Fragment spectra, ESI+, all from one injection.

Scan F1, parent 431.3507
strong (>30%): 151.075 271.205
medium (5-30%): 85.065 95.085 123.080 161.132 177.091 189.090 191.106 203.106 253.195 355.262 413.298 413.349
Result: Low-mass fragments fit 161.132 C12H17+, 123.080 C8H11O+, 95.085 C7H11+, 85.065 C5H9O+. Candidate ion formulas, none certain: C28H47O3+ (score 0.20, explains 77%). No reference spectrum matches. It comes off at 9.4 min.

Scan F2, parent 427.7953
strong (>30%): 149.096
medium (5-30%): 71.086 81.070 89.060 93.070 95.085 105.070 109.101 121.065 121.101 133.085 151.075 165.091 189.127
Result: Low-mass fragments fit 165.091 C10H13O2+, 149.096 C10H13O+, 133.085 C6H13O3+, 121.101 C9H13+, 121.065 C8H9O+, 109.101 C8H13+, 105.070 C8H9+, 95.085 C7H11+, 93.070 C7H9+, 89.060 C4H9O2+, 81.070 C6H9+, 71.086 C5H11+. Formula: undetermined. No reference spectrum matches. It comes off at 8.3 min.

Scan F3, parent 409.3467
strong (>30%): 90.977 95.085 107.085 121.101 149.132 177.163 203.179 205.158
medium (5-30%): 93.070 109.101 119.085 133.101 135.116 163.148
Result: Low-mass fragments fit 163.148 C12H19+, 149.132 C11H17+, 135.116 C10H15+, 133.101 C10H13+, 121.101 C9H13+, 119.085 C9H11+, 109.101 C8H13+, 107.085 C8H11+, 95.085 C7H11+, 93.070 C7H9+. Formula: undetermined. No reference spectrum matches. It comes off at 8.0 min.

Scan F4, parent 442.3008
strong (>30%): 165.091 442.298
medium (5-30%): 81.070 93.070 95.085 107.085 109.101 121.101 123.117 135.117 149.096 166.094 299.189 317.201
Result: [M+Na]+ of C26H42O4; best candidate, uncertain: Maxacalcitol, C=C1C(=CC=C2CCCC3(C)C2CCC3C(C)OCCC(C)(C)O)CC(O)CC1O. What was isolated is the M+1 isotope of that ion. (p = 0.53). It comes off at 9.4 min.

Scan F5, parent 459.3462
strong (>30%): 81.070 [C6H9+] 149.096 [C10H13O+] 165.091 [C10H13O2+] 459.345 [precursor]
medium (5-30%): 93.070 [C7H9+] 95.086 [C7H11+] 107.086 [C8H11+] 109.101 [C8H13+] 121.101 [C9H13+] 123.117 [C9H15+] 145.102 [C11H13+] 179.070 [C10H11O3+] 345.340 441.331
Result: Ion formula probably C29H47O4+. This ion alone may not settle the call. (p = 0.79). It comes off at 8.1 min.

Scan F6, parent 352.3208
strong (>30%): 81.070 [C6H9+] 334.310 [C22H40NO+ loss of H2O]
medium (5-30%): 74.097 83.086 [C6H11+] 93.070 [C7H9+] 95.086 [C7H11+] 97.101 [C7H13+] 107.086 [C8H11+] 109.101 [C8H13+] 121.101 [C9H13+] 123.117 [C9H15+] 352.326
weak (<5%): 273.072
Result: Ion formula probably C22H42NO2+. This spectrum alone may not be enough to confirm it. (p = 0.65). It comes off at 8.8 min.

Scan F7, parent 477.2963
strong (>30%): 98.984 [H4O4P+] 137.000 [C3H6O4P+] 155.010 [C3H8O5P+] 165.091 [C10H13O2+] 341.305 [C21H41O3+] 477.296 [precursor]
medium (5-30%): 71.086 [C5H11+] 81.070 [C6H9+] 85.101 [C6H13+] 95.086 [C7H11+] 137.096 [C9H13O+] 149.096 [C10H13O+] 193.025 [C6H10O5P+] 459.343
Result: Probably LPG 18:0, C24H49O9P, as [M+H-2H2O]+. (p = 0.80). It comes off at 9.0 min.

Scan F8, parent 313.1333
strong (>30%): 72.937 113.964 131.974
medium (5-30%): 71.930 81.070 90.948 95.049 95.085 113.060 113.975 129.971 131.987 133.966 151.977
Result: Reads as iron adduct ion (FeC14H27NO3+). (p = 0.81). It comes off at 8.0 min.

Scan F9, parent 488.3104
strong (>30%): 445.268 [C21H43NaO6P+ loss of C2H5N]
medium (5-30%): 89.060 120.966 176.992 [C3H7NaO5P+] 427.258 [C21H41NaO5P+ loss of C2H7NO] 488.317 [precursor]
weak (<5%): 85.988 133.086 201.124 293.274 331.820 338.129 359.127 397.691
Result: Likely formula C23H48NO6P ([M+Na]+, ion C23H48NNaO6P+). Class: Glycerophospholipids. (p = 0.95). It comes off at 8.5 min.

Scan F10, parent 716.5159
strong (>30%): 89.060 [C4H9O2+] 103.039 [C4H7O3+]
medium (5-30%): 71.086 [C5H11+] 85.101 [C6H13+] 87.044 [C4H7O2+] 103.075 [C5H11O2+] 117.091 [C6H13O2+] 133.086 [C6H13O3+] 147.065 [C6H11O4+] 177.111 [C8H17O4+] 194.765 218.901 716.518 [precursor]
Result: Tentatively CCCCCCCCCCCCCOCCOCCOCCOCCOCCOCCOCCOCCOCCOCCOCC(=O)O or a related isomer (C35H70O13, [M+NH4]+). Class: Carboxylic acids and derivatives. (p = 0.52). It comes off at 9.5 min.
Structure candidates for C35H70O13 [M+NH4]+, most likely first: CCCCCCCCCCCCCOCCOCCOCCOCCOCCOCCOCCOCCOCCOCCOCC(=O)O (0.35); none of these (0.65)

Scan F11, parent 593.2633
strong (>30%): 180.102 [C10H14NO2+] 301.154 [C17H21N2O3+]
medium (5-30%): 273.159 [C16H21N2O2+]
weak (<5%): 214.146 259.144 305.186 593.259 [precursor]
Result: Ion formula probably C34H38N2NaO6+. (p = 0.54). It comes off at 8.0 min.
Structure candidates, most likely first: Piperine, O=C(C=CC=Cc1ccc2c(c1)OCO2)N1CCCCC1 as [2M+Na]+ (0.18); Pipercyclobutanamide A(rel), O=C(C=CC1C(C=Cc2ccc3c(c2)OCO3)C(C(=O)N2CCCCC2)C1c1ccc2c(c1)OCO2)N1CCCCC1 as [M+Na]+ (0.03); none of these (0.79)

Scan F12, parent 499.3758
strong (>30%): 327.289 [C20H39O3+] 499.374 [precursor]
medium (5-30%): 95.085 [C7H11+] 335.256 [C19H36NaO3+] 347.255 [C20H36NaO3+]
weak (<5%): 71.086 [C5H11+] 77.879 81.070 [C6H9+] 97.101 [C7H13+] 98.984 129.893 297.173 481.326
Result: Ion formula probably C30H52NaO4+. (p = 0.66). It comes off at 7.9 min.

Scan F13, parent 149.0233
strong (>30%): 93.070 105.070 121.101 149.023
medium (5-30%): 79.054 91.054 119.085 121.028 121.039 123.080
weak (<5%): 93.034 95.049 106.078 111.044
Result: Ion formula probably C8H5O3+. May be an in-source fragment. It comes off at 8.3 min.

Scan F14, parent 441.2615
strong (>30%): 149.096 [C10H13O+] 165.091 [C10H13O2+] 187.037 [C9H8NaO3+]
medium (5-30%): 81.070 [C6H9+] 93.070 [C7H9+] 95.086 [C7H11+] 105.070 [C8H9+] 107.085 [C8H11+] 109.101 [C8H13+] 119.086 [C9H11+] 121.101 [C9H13+] 135.117 [C10H15+] 147.117 [C11H15+] 441.259 [precursor]
Result: Likely formula C25H38O5 ([M+Na]+, ion C25H38NaO5+). (p = 0.77). It comes off at 9.3 min.

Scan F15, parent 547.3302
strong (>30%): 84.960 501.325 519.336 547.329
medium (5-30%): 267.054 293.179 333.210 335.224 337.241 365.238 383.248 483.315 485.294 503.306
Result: Neutral losses: CO to 519.336, CH2O2 to 501.325. Formula: undetermined. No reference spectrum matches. It comes off at 9.4 min.

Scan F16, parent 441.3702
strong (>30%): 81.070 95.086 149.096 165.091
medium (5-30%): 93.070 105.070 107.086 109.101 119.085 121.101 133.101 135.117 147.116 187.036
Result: Low-mass fragments fit 149.096 C10H13O+, 147.116 C11H15+, 135.117 C10H15+, 133.101 C10H13+, 121.101 C9H13+, 119.085 C9H11+, 109.101 C8H13+, 107.086 C8H11+, 105.070 C8H9+, 95.086 C7H11+, 93.070 C7H9+, 81.070 C6H9+. Candidate ion formulas, none certain: C25H49N2O4+ (score 0.25, explains 88%). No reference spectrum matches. It comes off at 9.4 min.

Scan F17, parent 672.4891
strong (>30%): 89.060 [C4H9O2+] 103.039 [C4H7O3+]
medium (5-30%): 71.086 [C5H11+] 73.065 [C4H9O+] 85.101 [C6H13+] 87.044 [C4H7O2+] 103.075 [C5H11O2+] 133.086 [C6H13O3+] 147.065 [C6H11O4+] 235.118 [C10H19O6+]
weak (<5%): 83.085 [C6H11+] 97.101 [C7H13+] 131.070 [C6H11O3+] 207.121
Result: Tentatively CCCCCCCCCCCCCOCCOCCOCCOCCOCCOCCOCCOCCOCCOCC(=O)O or a related isomer (C33H66O12, [M+NH4]+). (p = 0.52). It comes off at 9.6 min.
Structure candidates for C33H66O12 [M+NH4]+, most likely first: CCCCCCCCCCCCCOCCOCCOCCOCCOCCOCCOCCOCCOCCOCC(=O)O (0.32); none of these (0.68)

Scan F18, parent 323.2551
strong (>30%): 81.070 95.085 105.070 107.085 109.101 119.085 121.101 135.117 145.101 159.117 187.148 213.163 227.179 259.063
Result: Low-mass fragments fit 121.101 C9H13+, 119.085 C9H11+, 109.101 C8H13+, 107.085 C8H11+, 105.070 C8H9+, 95.085 C7H11+, 81.070 C6H9+. Formula: undetermined. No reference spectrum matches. It comes off at 8.6 min.

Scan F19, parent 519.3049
strong (>30%): 176.992 [C3H7NaO5P+] 251.030 [C6H13NaO7P+] 519.305 [precursor]
medium (5-30%): 81.070 [C6H9+] 93.070 [C7H9+] 95.086 [C7H11+] 105.070 [C8H9+] 133.961 195.003 [C3H9NaO6P+] 204.103 277.074 400.159 427.258 [C21H41NaO5P+ loss of C3H8O3] 517.486
Result: Likely formula C24H49O8P ([M+Na]+, ion C24H49NaO8P+). (p = 0.93). It comes off at 9.6 min.

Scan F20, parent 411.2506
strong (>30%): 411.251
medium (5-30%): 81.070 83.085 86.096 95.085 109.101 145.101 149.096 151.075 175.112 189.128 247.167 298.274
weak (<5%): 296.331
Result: Low-mass fragments fit 149.096 C10H13O+, 145.101 C11H13+, 109.101 C8H13+, 95.085 C7H11+, 86.096 C5H12N+, 83.085 C6H11+, 81.070 C6H9+. Commonly read as 86.096 (leucine or isoleucine immonium), though other structures fit. Formula: undetermined. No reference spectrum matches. It comes off at 8.9 min.

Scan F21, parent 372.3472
strong (>30%): 354.336 [C22H44NO2+ loss of H2O]
medium (5-30%): 70.065 [C4H8N+] 81.070 [C6H9+] 83.086 [C6H11+] 95.085 [C7H11+] 102.091 [C5H12NO+] 116.107 [C6H14NO+] 165.091 166.094 238.253 [C16H32N+] 252.269 [C17H34N+] 256.263 [C16H34NO+] 270.277 274.274 [C16H36NO2+ loss of C6H10O]
Result: Probably Cer 22:0;O2, C22H45NO3, as [M+H]+. (p = 0.74). It comes off at 9.4 min.

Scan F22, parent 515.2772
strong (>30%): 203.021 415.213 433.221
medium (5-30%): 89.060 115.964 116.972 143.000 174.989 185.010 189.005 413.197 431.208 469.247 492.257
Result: Ion formula probably C31H40NaO5+. This ion alone may not settle the call. Much of the strong signal is not assigned to this ion. It comes off at 8.2 min.

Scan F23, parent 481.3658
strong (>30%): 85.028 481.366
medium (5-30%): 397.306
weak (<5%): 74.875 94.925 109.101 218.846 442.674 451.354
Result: Neutral losses: CH2O to 451.354. Candidate ion formulas, none certain: C25H54O6P+ (score 0.50, explains 64%). The first would be C25H53O6P as [M+H]+. If C25H54O6P+: main product ions: 451.354 C24H52O5P+, 397.306 C20H46O5P+, 109.101 C8H13+, 85.028 C4H5O2+. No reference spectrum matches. It comes off at 9.1 min.

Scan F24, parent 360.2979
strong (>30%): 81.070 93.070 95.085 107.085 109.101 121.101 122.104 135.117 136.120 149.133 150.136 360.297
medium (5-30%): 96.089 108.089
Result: Tentatively Lithocholic acid, CC(CCC(=O)O)C1CCC2C3CCC4CC(O)CCC4(C)C3CCC12C or a related isomer (C24H40O3, [M+H-H2O]+). What was isolated is the M+1 isotope of that ion. (p = 0.51). It comes off at 8.1 min.

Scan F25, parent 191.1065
strong (>30%): 105.963 135.080 [C9H11O+ loss of C3H4O] 191.106 [precursor]
medium (5-30%): 93.070 [C7H9+ loss of C5H6O2] 95.086 [C7H11+ loss of C5H4O2] 107.085 [C8H11+ loss of C4H4O2] 121.101 [C9H13+ loss of C3H2O2] 126.972 135.116 [C10H15+ loss of C2O2] 140.951 145.101 [C11H13+ loss of CH2O2] 163.112 [C11H15O+ loss of CO] 173.096 [C12H13O+ loss of H2O] 176.083 [C11H12O2+•]
Result: Ion formula C12H15O2+; adduct and structure open. (p = 1.00). It comes off at 9.5 min.

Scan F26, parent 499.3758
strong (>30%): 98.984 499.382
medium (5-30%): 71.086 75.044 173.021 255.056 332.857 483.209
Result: Low-mass fragments fit 75.044 C3H7O2+, 71.086 C5H11+. Candidate ion formulas, none certain: C30H52NaO4+ (score 0.11, explains 69%). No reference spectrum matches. It comes off at 9.5 min.

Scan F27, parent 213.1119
strong (>30%): 73.065 [C4H9O+] 109.028 [C6H5O2+] 139.039 [C7H7O3+ loss of C4H10O] 141.054 [C7H9O3+ loss of C4H8O] 213.112 [precursor]
medium (5-30%): 81.034 [C5H5O+] 95.049 [C6H7O+] 97.065 [C6H9O+] 113.059 [C6H9O2+] 124.052 [C7H8O2+•] 125.059 [C7H9O2+ loss of C4H8O2] 130.958 140.046 [C7H8O3+•] 148.968
Result: Likely formula C11H16O4 ([M+H]+, ion C11H17O4+). (p = 0.83). It comes off at 8.3 min.

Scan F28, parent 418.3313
strong (>30%): 121.065 [C8H9O+] 138.091 [C8H12NO+] 418.333 [precursor]
medium (5-30%): 81.070 [C6H9+] 93.070 [C7H9+] 95.085 [C7H11+] 137.060 [C8H9O2+] 138.063 165.091 [C10H13O2+] 355.215 410.172
weak (<5%): 151.075 [C9H11O2+] 210.030 337.203
Result: Likely formula C26H43NO3 ([M+H]+, ion C26H44NO3+). Class: Phenols. (p = 0.78). It comes off at 9.2 min.

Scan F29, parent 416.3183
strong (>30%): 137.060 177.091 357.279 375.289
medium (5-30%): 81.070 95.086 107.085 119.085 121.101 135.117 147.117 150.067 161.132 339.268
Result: Low-mass fragments fit 161.132 C12H17+, 147.117 C11H15+, 135.117 C10H15+, 121.101 C9H13+, 119.085 C9H11+, 107.085 C8H11+, 95.086 C7H11+, 81.070 C6H9+. Formula: undetermined. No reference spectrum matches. It comes off at 9.0 min.

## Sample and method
The study covers: Homo sapiens, Solanum lycopersicum
Mass spectrometer: Q Exactive
Sample: group: mixture percent fecal 1_fecal 2_tomato_serum: 0_75_0_25; material: mixture of extracts; extract: 70/30 methanol/water, SPE; method: C18-polar chromatography, positive mode, Q Exactive
Dataset: Gradient benchmark dataset for ordination methods (q-Orbitrap data only)
